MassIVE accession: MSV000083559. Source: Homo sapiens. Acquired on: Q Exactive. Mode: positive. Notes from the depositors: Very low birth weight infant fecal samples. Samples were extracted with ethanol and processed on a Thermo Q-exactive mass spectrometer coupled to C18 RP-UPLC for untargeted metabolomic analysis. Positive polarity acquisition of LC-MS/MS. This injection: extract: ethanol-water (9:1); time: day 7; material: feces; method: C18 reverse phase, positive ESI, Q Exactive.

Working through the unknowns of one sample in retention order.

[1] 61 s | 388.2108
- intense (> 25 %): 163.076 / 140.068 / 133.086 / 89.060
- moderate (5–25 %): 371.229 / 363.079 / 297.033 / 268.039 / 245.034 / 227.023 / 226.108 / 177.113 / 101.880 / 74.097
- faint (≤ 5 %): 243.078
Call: Likely formula C22H29NO5 ([M+H]+, ion C22H30NO5+). A better scan would help confirm this. Estimated probability 0.72.
Structure candidates for C22H29NO5 [M+H]+, most likely first: CCOC(=O)c1cc(C(C)(C)C)oc1CNC(=O)c1c(C)oc2c1CCCC2 (32%); none of these (68%)
Peaks: 74.097 C4H12N+; 163.076 C10H11O2+; 226.108 C11H16NO4+

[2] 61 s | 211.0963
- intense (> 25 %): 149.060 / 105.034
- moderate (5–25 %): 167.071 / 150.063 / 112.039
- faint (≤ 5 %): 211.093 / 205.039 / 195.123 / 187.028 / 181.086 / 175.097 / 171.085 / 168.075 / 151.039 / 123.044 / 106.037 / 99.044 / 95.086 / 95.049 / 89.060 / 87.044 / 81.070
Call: Tentatively 2-(2-Hydroxyethoxy)ethyl benzoate, O=C(OCCOCCO)c1ccccc1 or a related isomer (C11H14O4, [M+H]+). Estimated probability 0.52.
Structure candidates for C11H14O4 [M+H]+, most likely first: 2-(2-Hydroxyethoxy)ethyl benzoate, O=C(OCCOCCO)c1ccccc1 (44%); none of these (56%)
Peaks: 105.034 C7H5O+; 149.060 C9H9O2+ (loss of C2H6O2); 167.071 C9H11O3+ (loss of C2H4O)

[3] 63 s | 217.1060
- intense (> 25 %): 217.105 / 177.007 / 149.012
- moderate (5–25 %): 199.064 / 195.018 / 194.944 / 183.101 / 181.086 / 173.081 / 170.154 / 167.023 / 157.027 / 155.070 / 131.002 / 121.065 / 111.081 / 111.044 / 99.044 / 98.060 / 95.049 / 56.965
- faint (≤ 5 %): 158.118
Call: Best ion formula, uncertain: C9H14N4NaO+. A better scan would help confirm this. Some main peaks are unassigned, so the spectrum may be mixed.

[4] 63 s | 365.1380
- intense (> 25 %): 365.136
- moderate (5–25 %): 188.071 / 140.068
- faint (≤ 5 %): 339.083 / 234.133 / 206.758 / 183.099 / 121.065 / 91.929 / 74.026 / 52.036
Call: Best ion formula, uncertain: C20H22NaO5+. A better scan would help confirm this.

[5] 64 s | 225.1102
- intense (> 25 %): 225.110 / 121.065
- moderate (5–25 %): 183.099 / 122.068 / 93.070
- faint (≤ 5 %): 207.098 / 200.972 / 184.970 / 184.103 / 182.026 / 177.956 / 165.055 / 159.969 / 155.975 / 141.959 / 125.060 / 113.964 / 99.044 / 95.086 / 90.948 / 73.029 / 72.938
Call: Likely formula C10H18O4 ([M+Na]+, ion C10H18NaO4+). Estimated probability 0.82.
Peaks: 93.070 C7H9+; 121.065 C8H9O+; 183.099 C8H16NaO3+ (loss of C2H2O); 225.110 C10H18NaO4+ (precursor)

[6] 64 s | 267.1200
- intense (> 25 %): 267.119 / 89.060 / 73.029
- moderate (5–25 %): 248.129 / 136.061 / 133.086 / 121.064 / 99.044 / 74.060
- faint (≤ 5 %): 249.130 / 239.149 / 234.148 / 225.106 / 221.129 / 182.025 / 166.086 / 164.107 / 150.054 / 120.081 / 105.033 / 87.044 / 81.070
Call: Best ion formula, uncertain: C12H20NaO5+. A better scan would help confirm this. Estimated probability 0.78.
Peaks: 73.029 C3H5O2+; 81.070 C6H9+; 87.044 C4H7O2+; 89.060 C4H9O2+; 99.044 C5H7O2+; 105.033 C7H5O+; 121.064 C8H9O+; 133.086 C6H13O3+; 267.119 C12H20NaO5+ (precursor)

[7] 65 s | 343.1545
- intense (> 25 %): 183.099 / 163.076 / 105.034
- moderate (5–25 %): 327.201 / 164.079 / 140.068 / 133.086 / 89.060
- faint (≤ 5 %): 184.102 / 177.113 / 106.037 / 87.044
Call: [M+H]+ of C20H22O5; best candidate, uncertain: Di(propylene glycol) dibenzoate, CC(COCC(C)OC(=O)c1ccccc1)OC(=O)c1ccccc1. Class: Benzene and substituted derivatives. Estimated probability 0.58.
Structure candidates for C20H22O5 [M+H]+, most likely first: Di(propylene glycol) dibenzoate, CC(COCC(C)OC(=O)c1ccccc1)OC(=O)c1ccccc1 (58%); 2-(2-benzoyloxypropoxy)propyl benzoate, CC(COC(=O)c1ccccc1)OCC(C)OC(=O)c1ccccc1 (11%); 3-(3-benzoyloxypropoxy)propyl benzoate, O=C(OCCCOCCCOC(=O)c1ccccc1)c1ccccc1 (10%); 2-(1-benzoyloxypropan-2-yloxy)propyl benzoate, CC(COC(=O)c1ccccc1)OC(C)COC(=O)c1ccccc1 (9%); none of these (12%)
Peaks: 87.044 C4H7O2+; 105.034 C7H5O+; 163.076 C10H11O2+

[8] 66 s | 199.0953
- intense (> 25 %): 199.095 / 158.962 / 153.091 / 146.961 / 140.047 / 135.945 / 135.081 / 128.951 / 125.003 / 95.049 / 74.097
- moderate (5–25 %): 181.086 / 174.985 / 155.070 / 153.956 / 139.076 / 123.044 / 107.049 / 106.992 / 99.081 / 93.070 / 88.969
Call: Best ion formula, uncertain: C8H16NaO4+. This ion alone may not settle the call. Some main peaks are unassigned, so the spectrum may be mixed.

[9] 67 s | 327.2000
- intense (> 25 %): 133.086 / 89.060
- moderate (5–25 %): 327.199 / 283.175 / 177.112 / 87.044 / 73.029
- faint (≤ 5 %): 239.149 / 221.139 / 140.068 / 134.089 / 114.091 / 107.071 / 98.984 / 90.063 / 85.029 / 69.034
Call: [M+H]+ of C14H30O8; best candidate, uncertain: heptaethylene glycol, OCCOCCOCCOCCOCCOCCOCCO. Estimated probability 0.59.
Structure candidates for C14H30O8 [M+H]+, most likely first: heptaethylene glycol, OCCOCCOCCOCCOCCOCCOCCO (59%); none of these (41%)
Peaks: 73.029 C3H5O2+; 87.044 C4H7O2+; 89.060 C4H9O2+; 133.086 C6H13O3+; 177.112 C8H17O4+; 283.175 C12H27O7+ (loss of C2H4O); 327.199 C14H31O8+ (precursor)

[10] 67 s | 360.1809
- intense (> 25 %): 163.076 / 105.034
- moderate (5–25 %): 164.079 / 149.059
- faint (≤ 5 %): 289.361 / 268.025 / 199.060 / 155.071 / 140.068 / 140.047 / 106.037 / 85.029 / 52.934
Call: [M+NH4]+ of C20H22O5; best candidate, uncertain: Di(propylene glycol) dibenzoate, CC(COCC(C)OC(=O)c1ccccc1)OC(=O)c1ccccc1. Estimated probability 0.62.
Structure candidates for C20H22O5 [M+NH4]+, most likely first: Di(propylene glycol) dibenzoate, CC(COCC(C)OC(=O)c1ccccc1)OC(=O)c1ccccc1 (62%); 2-(2-benzoyloxypropoxy)propyl benzoate, CC(COC(=O)c1ccccc1)OCC(C)OC(=O)c1ccccc1 (14%); 2-(1-benzoyloxypropan-2-yloxy)propyl benzoate, CC(COC(=O)c1ccccc1)OC(C)COC(=O)c1ccccc1 (6%); 3-(3-benzoyloxypropoxy)propyl benzoate, O=C(OCCCOCCCOC(=O)c1ccccc1)c1ccccc1 (4%); none of these (14%)
Peaks: 105.034 C7H5O+; 149.059 C9H9O2+; 163.076 C10H11O2+

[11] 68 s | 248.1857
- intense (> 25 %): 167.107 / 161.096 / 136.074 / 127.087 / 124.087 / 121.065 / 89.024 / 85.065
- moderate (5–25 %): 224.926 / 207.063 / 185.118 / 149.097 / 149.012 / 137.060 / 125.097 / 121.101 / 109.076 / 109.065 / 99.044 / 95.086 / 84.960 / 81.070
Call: Best ion formula, uncertain: C12H26NO4+. Estimated probability 0.50.
Peaks: 81.070 C6H9+; 85.065 C5H9O+; 89.024 C3H5O3+; 95.086 C7H11+; 99.044 C5H7O2+; 109.065 C7H9O+; 121.065 C8H9O+; 121.101 C9H13+; 125.097 C8H13O+; 149.097 C10H13O+ (loss of C2H13NO3); 167.107 C10H15O2+ (loss of C2H11NO2); 185.118 C10H17O3+ (loss of C2H9NO)

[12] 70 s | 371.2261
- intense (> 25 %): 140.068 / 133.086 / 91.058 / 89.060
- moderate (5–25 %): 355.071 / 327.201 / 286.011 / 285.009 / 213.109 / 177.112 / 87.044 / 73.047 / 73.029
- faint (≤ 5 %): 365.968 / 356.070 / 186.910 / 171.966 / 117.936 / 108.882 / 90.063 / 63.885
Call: [M+H]+ of C16H34O9, probably Octaethylene glycol, OCCOCCOCCOCCOCCOCCOCCOCCO. A better scan would help confirm this. Estimated probability 0.79.
Structure candidates for C16H34O9 [M+H]+, most likely first: Octaethylene glycol, OCCOCCOCCOCCOCCOCCOCCOCCO (79%); none of these (21%)
Peaks: 73.029 C3H5O2+; 87.044 C4H7O2+; 89.060 C4H9O2+ (piece *CCOCCO); 133.086 C6H13O3+ (piece *CCOCCOCCO); 177.112 C8H17O4+ (piece *CCOCCOCCOCCO); 327.201 C14H31O8+ (loss of C2H4O)

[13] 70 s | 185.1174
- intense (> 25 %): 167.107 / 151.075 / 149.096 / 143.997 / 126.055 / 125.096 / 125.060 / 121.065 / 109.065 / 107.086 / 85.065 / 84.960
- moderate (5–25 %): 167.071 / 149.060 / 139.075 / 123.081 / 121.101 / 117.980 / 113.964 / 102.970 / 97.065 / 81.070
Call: Likely formula C10H16O3 ([M+H]+, ion C10H17O3+). Estimated probability 0.82.
Peaks: 81.070 C6H9+; 85.065 C5H9O+; 97.065 C6H9O+ (loss of C4H8O2); 107.086 C8H11+ (loss of C2H6O3); 109.065 C7H9O+ (loss of C3H8O2); 121.065 C8H9O+ (loss of C2H8O2); 121.101 C9H13+ (loss of CH2O2 + H2O); 123.081 C8H11O+ (loss of C2H6O2); 125.060 C7H9O2+ (loss of C3H8O); 125.096 C8H13O+ (loss of C2H4O2); 139.075 C8H11O2+ (loss of C2H6O); 149.096 C10H13O+ (loss of 2 H2O); 151.075 C9H11O2+ (loss of CH6O); 167.107 C10H15O2+ (loss of H2O)

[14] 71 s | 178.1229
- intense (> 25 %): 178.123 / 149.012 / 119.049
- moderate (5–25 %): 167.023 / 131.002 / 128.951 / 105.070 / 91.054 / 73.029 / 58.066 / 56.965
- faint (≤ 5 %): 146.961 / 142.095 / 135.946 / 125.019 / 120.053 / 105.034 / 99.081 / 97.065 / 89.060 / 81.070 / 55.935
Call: Tentatively trimethyl(phenacyl)azanium, C[N+](C)(C)CC(=O)c1ccccc1 or a related isomer (C11H16NO, [M]+). Estimated probability 0.51.
Structure candidates for C11H16NO [M]+, most likely first: trimethyl(phenacyl)azanium, C[N+](C)(C)CC(=O)c1ccccc1 (49%); none of these (51%)
Peaks: 58.066 C3H8N+; 81.070 C6H9+ (loss of C5H7NO); 91.054 C7H7+ (loss of C4H9NO); 97.065 C6H9O+ (loss of C5H7N); 99.081 C6H11O+ (loss of C5H5N); 105.034 C7H5O+ (loss of C4H11N); 105.070 C8H9+ (loss of C3H7NO); 119.049 C8H7O+ (loss of C3H9N); 178.123 C11H16NO+ (precursor)

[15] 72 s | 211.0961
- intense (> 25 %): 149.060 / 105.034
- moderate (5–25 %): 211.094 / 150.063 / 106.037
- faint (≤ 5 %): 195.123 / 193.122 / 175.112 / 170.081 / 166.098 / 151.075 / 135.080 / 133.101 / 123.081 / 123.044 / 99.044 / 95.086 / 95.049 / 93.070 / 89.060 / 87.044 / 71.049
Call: Tentatively 2-(2-Hydroxyethoxy)ethyl benzoate, O=C(OCCOCCO)c1ccccc1 or a related isomer (C11H14O4, [M+H]+). Estimated probability 0.52.
Structure candidates for C11H14O4 [M+H]+, most likely first: 2-(2-Hydroxyethoxy)ethyl benzoate, O=C(OCCOCCO)c1ccccc1 (44%); none of these (56%)
Peaks: 105.034 C7H5O+; 149.060 C9H9O2+ (loss of C2H6O2)

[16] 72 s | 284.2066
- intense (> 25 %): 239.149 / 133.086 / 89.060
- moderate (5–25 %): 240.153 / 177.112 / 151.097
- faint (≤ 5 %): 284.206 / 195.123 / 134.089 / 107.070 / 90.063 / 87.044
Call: [M+NH4]+ of C12H26O6; best candidate, uncertain: 3,6,9,12,15-Pentaoxaheptadecan-1-ol, CCOCCOCCOCCOCCOCCO. Estimated probability 0.55.
Structure candidates for C12H26O6 [M+NH4]+, most likely first: 3,6,9,12,15-Pentaoxaheptadecan-1-ol, CCOCCOCCOCCOCCOCCO (55%); none of these (45%)
Peaks: 89.060 C4H9O2+; 133.086 C6H13O3+; 151.097 C6H15O4+; 239.149 C10H23O6+ (loss of C2H7N); 284.206 C12H30NO6+ (precursor)

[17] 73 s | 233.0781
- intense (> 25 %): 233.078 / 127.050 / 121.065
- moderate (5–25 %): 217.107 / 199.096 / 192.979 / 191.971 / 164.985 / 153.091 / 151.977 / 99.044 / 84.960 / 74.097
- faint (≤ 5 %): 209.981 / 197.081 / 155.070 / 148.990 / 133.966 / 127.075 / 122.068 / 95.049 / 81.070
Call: Best ion formula, uncertain: C11H14NaO4+. A better scan would help confirm this.

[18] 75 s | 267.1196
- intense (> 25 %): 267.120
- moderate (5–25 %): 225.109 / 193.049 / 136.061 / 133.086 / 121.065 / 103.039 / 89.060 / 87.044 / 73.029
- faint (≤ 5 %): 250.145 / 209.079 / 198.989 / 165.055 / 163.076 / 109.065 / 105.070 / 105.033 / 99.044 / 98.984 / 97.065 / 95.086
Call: Best ion formula, uncertain: C12H20NaO5+. Estimated probability 0.64.
Peaks: 73.029 C3H5O2+; 87.044 C4H7O2+; 89.060 C4H9O2+; 95.086 C7H11+; 97.065 C6H9O+; 99.044 C5H7O2+; 103.039 C4H7O3+; 105.033 C7H5O+; 105.070 C8H9+; 109.065 C7H9O+; 121.065 C8H9O+; 133.086 C6H13O3+; 163.076 C10H11O2+; 165.055 C9H9O3+; 209.079 C9H14NaO4+ (loss of C3H6O); 225.109 C10H18NaO4+ (loss of C2H2O); 267.120 C12H20NaO5+ (precursor)

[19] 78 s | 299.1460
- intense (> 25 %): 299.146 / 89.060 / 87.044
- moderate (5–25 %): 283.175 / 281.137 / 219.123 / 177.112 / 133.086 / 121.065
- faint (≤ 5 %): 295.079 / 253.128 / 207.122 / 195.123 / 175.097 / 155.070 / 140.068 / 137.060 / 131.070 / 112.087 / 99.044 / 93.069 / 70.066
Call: Best ion formula, uncertain: C13H24NaO6+. A better scan would help confirm this. Estimated probability 0.67.
Peaks: 87.044 C4H7O2+; 89.060 C4H9O2+; 121.065 C8H9O+; 131.070 C6H11O3+; 133.086 C6H13O3+; 155.070 C8H11O3+; 177.112 C8H17O4+; 219.123 C10H19O5+ (loss of C3H5NaO); 281.137 C13H22NaO5+ (loss of H2O); 299.146 C13H24NaO6+ (precursor)

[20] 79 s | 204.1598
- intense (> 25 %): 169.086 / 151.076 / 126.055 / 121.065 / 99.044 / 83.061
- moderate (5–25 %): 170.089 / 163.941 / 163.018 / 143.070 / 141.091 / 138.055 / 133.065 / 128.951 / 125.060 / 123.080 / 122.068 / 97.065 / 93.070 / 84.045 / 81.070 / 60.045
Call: Composition C10H22NO3+; not identified further. A better scan would help confirm this. Some main peaks are unassigned, so the spectrum may be mixed.

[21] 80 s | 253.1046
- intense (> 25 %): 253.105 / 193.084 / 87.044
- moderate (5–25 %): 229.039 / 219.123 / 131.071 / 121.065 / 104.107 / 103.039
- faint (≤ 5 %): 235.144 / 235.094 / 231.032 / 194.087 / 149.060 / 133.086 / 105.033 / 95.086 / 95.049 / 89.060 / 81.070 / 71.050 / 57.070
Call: Best ion formula, uncertain: C11H18NaO5+. Estimated probability 0.51.
Peaks: 57.070 C4H9+; 87.044 C4H7O2+; 89.060 C4H9O2+; 103.039 C4H7O3+; 105.033 C7H5O+; 121.065 C8H9O+; 131.071 C6H11O3+; 133.086 C6H13O3+; 193.084 C9H14NaO3+ (loss of C2H4O2); 253.105 C11H18NaO5+ (precursor)

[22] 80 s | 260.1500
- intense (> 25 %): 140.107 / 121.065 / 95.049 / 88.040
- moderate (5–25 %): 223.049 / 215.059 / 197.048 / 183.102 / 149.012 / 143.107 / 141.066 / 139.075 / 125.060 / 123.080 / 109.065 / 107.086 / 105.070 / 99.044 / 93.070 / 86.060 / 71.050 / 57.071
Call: Best ion formula, uncertain: C12H22NO5+. Estimated probability 0.55.
Peaks: 57.071 C4H9+; 71.050 C4H7O+; 86.060 C4H8NO+; 88.040 C3H6NO2+; 93.070 C7H9+; 95.049 C6H7O+; 99.044 C5H7O2+; 105.070 C8H9+; 107.086 C8H11+; 109.065 C7H9O+; 121.065 C8H9O+; 123.080 C8H11O+; 125.060 C7H9O2+; 139.075 C8H11O2+; 140.107 C8H14NO+; 143.107 C8H15O2+; 183.102 C10H15O3+ (loss of C2H7NO2)
